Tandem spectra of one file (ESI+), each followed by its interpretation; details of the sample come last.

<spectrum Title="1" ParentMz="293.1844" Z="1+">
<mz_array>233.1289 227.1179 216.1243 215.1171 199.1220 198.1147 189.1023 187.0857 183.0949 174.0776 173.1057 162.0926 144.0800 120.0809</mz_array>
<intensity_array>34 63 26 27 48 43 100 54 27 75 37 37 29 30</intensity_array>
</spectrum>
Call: Candidate ion formulas, none certain: C16H25N2O3+ (77% of fragment height). Small ions: 144.0800 C10H10N+, 120.0809 C8H10N+. RT = 216 s

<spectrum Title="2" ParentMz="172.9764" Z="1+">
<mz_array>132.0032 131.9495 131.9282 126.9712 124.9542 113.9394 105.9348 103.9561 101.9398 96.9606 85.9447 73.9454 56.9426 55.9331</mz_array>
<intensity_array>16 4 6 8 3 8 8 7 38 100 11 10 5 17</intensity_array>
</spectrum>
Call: Reads as inorganic or metal-containing ion. (p = 0.80). RT = 218 s

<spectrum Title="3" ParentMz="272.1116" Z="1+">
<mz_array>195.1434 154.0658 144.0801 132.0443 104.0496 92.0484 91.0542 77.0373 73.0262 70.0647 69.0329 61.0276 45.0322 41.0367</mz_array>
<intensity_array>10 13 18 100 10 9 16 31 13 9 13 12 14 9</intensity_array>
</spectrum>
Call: [M+H]+ of C12H17NO6; best candidate, uncertain: O=C(O)c1ccccc1NCC(O)C(O)C(O)CO. (p = 0.68). RT = 223 s.
Chance of each structure for C12H17NO6 [M+H]+: O=C(O)c1ccccc1NCC(O)C(O)C(O)CO (0.68) | not listed (0.32)
Assigned peaks: 154.0658: C11H8N+ | 144.0801: C10H10N+ | 132.0443: C8H6NO+ | 104.0496: C7H6N+ | 92.0484: C6H6N+ | 91.0542: C7H7+ | 77.0373: C6H5+ | 70.0647: C4H8N+ | 69.0329: C4H5O+ | 61.0276: C2H5O2+ | 45.0322: C2H5O+

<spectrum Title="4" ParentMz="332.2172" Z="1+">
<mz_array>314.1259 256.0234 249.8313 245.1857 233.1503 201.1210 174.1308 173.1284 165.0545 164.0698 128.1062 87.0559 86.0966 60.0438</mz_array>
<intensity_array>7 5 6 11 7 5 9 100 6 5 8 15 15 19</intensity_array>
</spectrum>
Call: Tentatively Ser-Ile-Leu, CCC(C)C(NC(=O)C(N)CO)C(=O)NC(CC(C)C)C(=O)O or a related isomer (C15H29N3O5, [M+H]+). (p = 0.51). RT = 230 s.
Chance of each structure for C15H29N3O5 [M+H]+: Ser-Ile-Ile, CCC(C)C(NC(=O)C(NC(=O)C(N)CO)C(C)CC)C(=O)O (0.16) | Ser-Ile-Leu, CCC(C)C(NC(=O)C(N)CO)C(=O)NC(CC(C)C)C(=O)O (0.10) | Ser-Leu-Leu, CC(C)CC(NC(=O)C(CC(C)C)NC(=O)C(N)CO)C(=O)O (0.04) | Ser-Leu-Ile, CCC(C)C(NC(=O)C(CC(C)C)NC(=O)C(N)CO)C(=O)O (0.04) | not listed (0.66)
Assigned peaks: 245.1857: C12H25N2O3+ loss of C3H5NO2 | 233.1503: C10H21N2O4+ loss of C5H9NO | 173.1284: C8H17N2O2+ | 165.0545: C9H9O3+ | 164.0698: C9H10NO2+ | 128.1062: C7H14NO+ | 87.0559: C3H7N2O+ | 86.0966: C5H12N+ | 60.0438: C2H6NO+

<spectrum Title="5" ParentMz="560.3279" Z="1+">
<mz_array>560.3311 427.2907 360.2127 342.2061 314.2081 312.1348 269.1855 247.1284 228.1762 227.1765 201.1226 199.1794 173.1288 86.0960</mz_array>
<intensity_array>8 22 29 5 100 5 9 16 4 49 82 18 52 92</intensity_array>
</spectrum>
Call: Tentatively CCC(C)C(NC(=O)C(N)CC(C)C)C(=O)NC(CO)C(=O)NC(CC(=O)O)C(=O)NC(CC(C)C)C(=O)O or a related isomer (C25H45N5O9, [M+H]+). (p = 0.52). RT = 251 s.
Assigned peaks: 560.3311: C25H46N5O9+ precursor | 360.2127: C16H30N3O6+ | 269.1855: C14H25N2O3+ | 247.1284: C10H19N2O5+ | 201.1226: C9H17N2O3+ | 199.1794: C11H23N2O+ | 173.1288: C8H17N2O2+ | 86.0960: C5H12N+

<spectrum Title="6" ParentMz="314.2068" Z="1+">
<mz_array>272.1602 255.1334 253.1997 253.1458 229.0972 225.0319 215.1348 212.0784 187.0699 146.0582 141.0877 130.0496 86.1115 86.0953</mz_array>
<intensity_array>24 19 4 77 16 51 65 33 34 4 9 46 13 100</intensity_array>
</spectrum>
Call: The ion is C15H28N3O4+. A better scan would help confirm this. (p = 0.95). RT = 258 s.
Chance of each structure for C15H29N3O5 [M+H-H2O]+: Marimastat, CNC(=O)C(NC(=O)C(CC(C)C)C(O)C(=O)NO)C(C)(C)C (0.25) | not listed (0.75)
Assigned peaks: 272.1602: C12H22N3O4+ loss of C3H6 | 255.1334: C12H19N2O4+ loss of C3H9N | 212.0784: C9H12N2O4+• | 187.0699: C7H11N2O4+ | 130.0496: C5H8NO3+ | 86.0953: C5H12N+

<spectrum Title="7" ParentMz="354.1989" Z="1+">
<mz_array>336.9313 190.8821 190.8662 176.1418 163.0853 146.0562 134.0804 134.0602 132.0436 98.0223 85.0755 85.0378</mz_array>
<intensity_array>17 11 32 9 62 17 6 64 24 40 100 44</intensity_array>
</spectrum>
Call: Tentative composition C15H29N3NaO5+. A better scan would help confirm this. (p = 0.68). RT = 259 s.
Assigned peaks: 176.1418: C12H18N+ | 163.0853: C9H11N2O+ | 134.0804: C5H12NO3+ | 134.0602: C8H8NO+ | 132.0436: C8H6NO+ | 98.0223: C4H4NO2+ | 85.0755: C4H9N2+

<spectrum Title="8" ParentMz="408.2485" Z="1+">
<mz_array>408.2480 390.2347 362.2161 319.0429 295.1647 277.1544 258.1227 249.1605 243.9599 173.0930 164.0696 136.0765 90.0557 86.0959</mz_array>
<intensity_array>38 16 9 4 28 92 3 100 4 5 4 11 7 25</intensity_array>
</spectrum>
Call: Tentatively Ile-Tyr-Leu, CCC(C)C(N)C(=O)NC(Cc1ccc(O)cc1)C(=O)NC(CC(C)C)C(=O)O or a related isomer (C21H33N3O5, [M+H]+). (p = 0.51). RT = 276 s.
Chance of each structure for C21H33N3O5 [M+H]+: Leu-Tyr-Leu, CC(C)CC(N)C(=O)NC(Cc1ccc(O)cc1)C(=O)NC(CC(C)C)C(=O)O (0.07) | Ile-Tyr-Leu, CCC(C)C(N)C(=O)NC(Cc1ccc(O)cc1)C(=O)NC(CC(C)C)C(=O)O (0.04) | not listed (0.89)
Assigned peaks: 408.2480: C21H34N3O5+ precursor | 295.1647: C15H23N2O4+ | 277.1544: C15H21N2O3+ | 249.1605: C14H21N2O2+ | 164.0696: C9H10NO2+ | 90.0557: C3H8NO2+ | 86.0959: C5H12N+

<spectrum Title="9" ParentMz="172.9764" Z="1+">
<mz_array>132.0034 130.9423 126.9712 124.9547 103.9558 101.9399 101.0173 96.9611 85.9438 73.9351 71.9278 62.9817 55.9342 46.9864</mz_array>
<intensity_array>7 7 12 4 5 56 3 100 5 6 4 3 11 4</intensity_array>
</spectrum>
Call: Reads as inorganic or metal-containing ion. (p = 0.80). RT = 283 s

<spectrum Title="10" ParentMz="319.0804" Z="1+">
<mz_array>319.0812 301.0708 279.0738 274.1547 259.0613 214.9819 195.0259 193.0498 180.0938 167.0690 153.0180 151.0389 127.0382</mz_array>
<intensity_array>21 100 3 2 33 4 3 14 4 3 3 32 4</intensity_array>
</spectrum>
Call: Likely Octoketide 4b, Cc1cc(O)cc2c1C(=O)CC(O)(Cc1cc(=O)cc(O)o1)O2 (C16H14O7, [M+H]+). Likely class: Benzopyrans. (p = 0.88). RT = 284 s.
Chance of each structure for C16H14O7 [M+H]+: Octoketide 4b, Cc1cc(O)cc2c1C(=O)CC(O)(Cc1cc(=O)cc(O)o1)O2 (0.88) | not listed (0.12)
Assigned peaks: 319.0812: C16H15O7+ precursor | 301.0708: C16H13O6+ loss of H2O | 193.0498: C10H9O4+ (*C1(O)CC(=O)c2c(C)cc(O)cc2O1) | 151.0389: C8H7O3+ | 127.0382: C6H7O3+ (*Cc1cc(=O)cc(O)o1)

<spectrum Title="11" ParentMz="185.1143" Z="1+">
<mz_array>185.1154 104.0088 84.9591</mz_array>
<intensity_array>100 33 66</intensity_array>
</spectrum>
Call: Reads as inorganic or metal-containing ion. A better scan would help confirm this. (p = 0.78). RT = 292 s

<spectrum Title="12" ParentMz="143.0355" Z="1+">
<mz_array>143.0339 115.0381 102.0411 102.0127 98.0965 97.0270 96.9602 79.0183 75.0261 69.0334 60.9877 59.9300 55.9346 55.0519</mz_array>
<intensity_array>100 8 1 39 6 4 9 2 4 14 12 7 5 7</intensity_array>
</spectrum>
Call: Small ions: 79.0183 C5H3O+. RT = 311 s

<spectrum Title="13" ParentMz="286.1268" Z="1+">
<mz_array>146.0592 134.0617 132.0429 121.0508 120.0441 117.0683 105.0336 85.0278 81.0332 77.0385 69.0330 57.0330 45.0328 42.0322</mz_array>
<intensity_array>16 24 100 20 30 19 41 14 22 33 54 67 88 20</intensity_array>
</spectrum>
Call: Candidate ion formulas, none certain: C13H20NO6+ (83% of fragment height). Assuming C13H20NO6+: peaks explained: 146.0592 C9H8NO+, 132.0429 C8H6NO+, 120.0441 C7H6NO+, 105.0336 C7H5O+, 85.0278 C4H5O2+, 81.0332 C5H5O+, 77.0385 C6H5+, 69.0330 C4H5O+, 57.0330 C3H5O+, 45.0328 C2H5O+. RT = 312 s

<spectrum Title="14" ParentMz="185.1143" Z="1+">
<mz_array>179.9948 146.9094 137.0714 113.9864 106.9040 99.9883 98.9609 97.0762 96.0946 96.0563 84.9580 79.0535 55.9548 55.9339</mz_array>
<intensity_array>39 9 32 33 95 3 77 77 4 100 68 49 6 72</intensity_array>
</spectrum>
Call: Reads as inorganic or metal-containing ion. A better scan would help confirm this. (p = 0.78). RT = 315 s

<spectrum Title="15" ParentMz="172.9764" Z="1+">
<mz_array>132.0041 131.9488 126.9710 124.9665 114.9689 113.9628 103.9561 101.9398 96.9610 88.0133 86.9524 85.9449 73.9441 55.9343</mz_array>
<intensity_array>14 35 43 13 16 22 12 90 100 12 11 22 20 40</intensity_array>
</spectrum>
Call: Reads as inorganic or metal-containing ion. (p = 0.80). RT = 327 s

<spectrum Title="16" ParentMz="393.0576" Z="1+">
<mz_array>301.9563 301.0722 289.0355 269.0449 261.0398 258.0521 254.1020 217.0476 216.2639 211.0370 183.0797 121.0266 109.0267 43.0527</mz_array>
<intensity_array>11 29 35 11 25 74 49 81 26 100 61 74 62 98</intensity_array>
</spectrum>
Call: Tentative composition C19H14NaO8+. A better scan would help confirm this. (p = 0.72). RT = 348 s.
Assigned peaks: 289.0355: C14H9O7+ | 269.0449: C15H9O5+ | 261.0398: C13H9O6+ | 258.0521: C14H10O5+• | 183.0797: C13H11O+ | 121.0266: C5H6NaO2+ | 109.0267: C4H6NaO2+

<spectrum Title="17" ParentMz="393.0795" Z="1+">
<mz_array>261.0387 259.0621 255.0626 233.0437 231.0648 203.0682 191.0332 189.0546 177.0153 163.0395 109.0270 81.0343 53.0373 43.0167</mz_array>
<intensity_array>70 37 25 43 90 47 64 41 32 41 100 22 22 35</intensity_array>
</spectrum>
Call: C18H17O10+; most likely C18H16O10 as [M+H]+. No structure assigned. A better scan would help confirm this. (p = 0.76). RT = 357 s.
Assigned peaks: 261.0387: C13H9O6+ | 255.0626: C15H11O4+ | 233.0437: C12H9O5+ | 231.0648: C13H11O4+ | 203.0682: C12H11O3+ | 191.0332: C10H7O4+ | 189.0546: C11H9O3+ | 163.0395: C9H7O3+ | 109.0270: C6H5O2+ | 81.0343: C5H5O+ | 53.0373: C4H5+ | 43.0167: C2H3O+

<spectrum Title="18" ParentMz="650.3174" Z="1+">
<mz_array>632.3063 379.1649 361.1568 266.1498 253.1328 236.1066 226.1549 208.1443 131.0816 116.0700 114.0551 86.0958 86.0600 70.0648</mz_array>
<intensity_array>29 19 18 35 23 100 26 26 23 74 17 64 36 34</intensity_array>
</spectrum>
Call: Precursor loses H2O to 632.3063. Small ions: 116.0700 C5H10NO2+, 114.0551 C5H8NO2+, 86.0958 C5H12N+, 86.0600 C4H8NO+, 70.0648 C4H8N+. RT = 361 s

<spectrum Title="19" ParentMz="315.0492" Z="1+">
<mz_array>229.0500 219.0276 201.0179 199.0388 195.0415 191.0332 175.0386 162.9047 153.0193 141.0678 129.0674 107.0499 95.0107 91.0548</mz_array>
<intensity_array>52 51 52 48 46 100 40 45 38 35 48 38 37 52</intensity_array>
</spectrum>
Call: C16H11O7+; most likely C16H10O7 as [M+H]+. No structure assigned. RT = 369 s

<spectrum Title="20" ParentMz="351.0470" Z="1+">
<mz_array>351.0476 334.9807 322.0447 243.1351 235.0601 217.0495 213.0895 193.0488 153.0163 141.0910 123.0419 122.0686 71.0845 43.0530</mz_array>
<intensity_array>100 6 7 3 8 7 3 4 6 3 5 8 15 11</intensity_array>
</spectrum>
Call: Tentative composition C17H12NaO7+. A better scan would help confirm this. RT = 379 s

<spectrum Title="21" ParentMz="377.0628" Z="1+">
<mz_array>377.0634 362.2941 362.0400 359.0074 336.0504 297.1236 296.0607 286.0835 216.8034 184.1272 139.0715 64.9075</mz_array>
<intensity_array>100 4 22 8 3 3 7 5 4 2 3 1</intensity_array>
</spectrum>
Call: The ion is C19H14NaO7+. This ion alone may not settle the call. RT = 380 s

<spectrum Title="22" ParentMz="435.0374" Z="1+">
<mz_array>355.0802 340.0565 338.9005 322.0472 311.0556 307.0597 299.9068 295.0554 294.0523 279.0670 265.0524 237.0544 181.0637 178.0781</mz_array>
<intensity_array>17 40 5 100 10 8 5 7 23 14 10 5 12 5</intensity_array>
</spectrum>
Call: C19H15O10S+; most likely C19H14O10S as [M+H]+. No structure assigned. (p = 0.86). RT = 381 s.
Assigned peaks: 355.0802: C19H15O7+ loss of SO3 | 340.0565: C18H12O7+• | 322.0472: C18H10O6+• | 307.0597: C18H11O5+ | 294.0523: C17H10O5+• | 237.0544: C15H9O3+ | 181.0637: C13H9O+

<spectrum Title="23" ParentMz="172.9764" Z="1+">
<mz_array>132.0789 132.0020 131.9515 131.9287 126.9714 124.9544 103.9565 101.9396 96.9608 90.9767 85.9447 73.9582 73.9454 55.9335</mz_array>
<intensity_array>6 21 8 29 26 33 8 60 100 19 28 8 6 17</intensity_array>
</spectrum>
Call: Reads as inorganic or metal-containing ion. (p = 0.80). RT = 392 s

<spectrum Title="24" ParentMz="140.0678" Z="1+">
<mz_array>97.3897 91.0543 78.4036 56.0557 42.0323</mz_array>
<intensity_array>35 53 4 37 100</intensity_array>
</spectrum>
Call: Tentative composition C5H11NNaO2+. A better scan would help confirm this. Some main peaks are unassigned, so the spectrum may be mixed. RT = 393 s

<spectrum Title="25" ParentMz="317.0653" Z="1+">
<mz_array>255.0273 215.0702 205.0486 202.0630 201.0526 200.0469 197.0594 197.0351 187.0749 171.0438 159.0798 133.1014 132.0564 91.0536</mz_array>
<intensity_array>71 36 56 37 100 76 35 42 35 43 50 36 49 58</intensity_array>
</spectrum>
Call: Small ions: 133.1014 C10H13+, 91.0536 C7H7+. RT = 395 s

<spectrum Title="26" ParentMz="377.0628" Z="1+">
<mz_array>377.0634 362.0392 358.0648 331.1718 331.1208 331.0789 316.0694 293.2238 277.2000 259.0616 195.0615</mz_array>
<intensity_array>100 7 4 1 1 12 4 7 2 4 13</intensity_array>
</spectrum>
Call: Tentative composition C19H14NaO7+. A better scan would help confirm this. RT = 403 s

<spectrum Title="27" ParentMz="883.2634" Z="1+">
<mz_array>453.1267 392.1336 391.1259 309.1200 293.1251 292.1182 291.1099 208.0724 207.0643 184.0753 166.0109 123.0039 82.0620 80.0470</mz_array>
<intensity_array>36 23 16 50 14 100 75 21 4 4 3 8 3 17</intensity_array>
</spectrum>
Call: Tentative composition C42H44N4NaO16+. (p = 0.51). RT = 409 s.
Assigned peaks: 292.1182: C15H18NO5+ | 80.0470: C3H7NNa+

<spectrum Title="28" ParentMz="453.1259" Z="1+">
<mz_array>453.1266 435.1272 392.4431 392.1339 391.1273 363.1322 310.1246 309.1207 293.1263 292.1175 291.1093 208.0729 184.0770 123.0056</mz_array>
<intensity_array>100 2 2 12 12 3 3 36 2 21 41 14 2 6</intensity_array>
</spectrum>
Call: C21H22N2NaO8+; most likely C21H22N2O8 as [M+Na]+. No structure assigned. This ion alone may not settle the call. (p = 0.79). RT = 410 s.
Assigned peaks: 453.1266: C21H22N2NaO8+ precursor | 391.1273: C20H20N2NaO5+ loss of CH2O3 | 292.1175: C15H18NO5+ | 291.1093: C16H16N2NaO2+ | 208.0729: C12H11NNaO+ | 123.0056: C4H4NaO3+

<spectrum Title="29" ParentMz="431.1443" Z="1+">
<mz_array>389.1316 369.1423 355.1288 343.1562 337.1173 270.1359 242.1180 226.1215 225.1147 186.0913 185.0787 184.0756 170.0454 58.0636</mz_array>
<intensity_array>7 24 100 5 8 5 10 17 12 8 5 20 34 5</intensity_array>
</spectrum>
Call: C21H23N2O8+; most likely C21H22N2O8 as [M+H]+. No structure assigned. (p = 0.82). RT = 411 s.
Assigned peaks: 389.1316: C19H21N2O7+ loss of C2H2O | 369.1423: C20H21N2O5+ loss of CH2O3 | 355.1288: C19H19N2O5+ loss of C2H4O3 | 337.1173: C19H17N2O4+ loss of C2H6O4 | 242.1180: C15H16NO2+ | 226.1215: C15H16NO+ | 225.1147: C15H15NO+• | 186.0913: C12H12NO+ | 184.0756: C12H10NO+ | 170.0454: C7H8NO4+

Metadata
Species: Aspergillus section Flavi
Acquired on: Agilent Quadrupole Time-of-Flight LC/MS
Time: 7 days
Material: agar culture plugs
Extract: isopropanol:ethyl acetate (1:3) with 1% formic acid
Medium: Czapek yeast agar (CYA)
Study: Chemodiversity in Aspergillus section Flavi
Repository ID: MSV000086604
